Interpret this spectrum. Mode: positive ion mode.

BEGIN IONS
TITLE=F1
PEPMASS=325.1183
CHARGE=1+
77.0382 14 C6H5+
79.0544 70 C6H7+
91.0543 32 C7H7+
103.0540 100 C8H7+
107.0489 38 C7H7O+
118.0664 5
119.0489 7 C8H7O+
120.0441 13 C7H6NO+
131.0498 8 C9H7O+
133.0511 8
134.0597 11 C8H8NO+
135.0435 9 C8H7O2+
159.0544 9 C9H7N2O+
160.0631 77 C9H8N2O+•
161.0695 11
162.0540 10 C9H8NO2+
173.0704 12 C10H9N2O+
177.0660 12 C9H9N2O2+
190.0492 8 C10H8NO3+
217.0625 7
263.1167 8 C17H15N2O+
END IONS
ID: C18H17N2O4+; most likely C18H16N2O4 as [M+H]+. No structure assigned. Confidence 0.83. Elutes at 4.9 min.

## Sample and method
Source: Aspergillus section Flavi
Mass spectrometer: Agilent Quadrupole Time-of-Flight LC/MS
Extract: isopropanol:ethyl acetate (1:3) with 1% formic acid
Time: 7 days
Material: agar culture plugs
Medium: Czapek yeast agar (CYA)
Title: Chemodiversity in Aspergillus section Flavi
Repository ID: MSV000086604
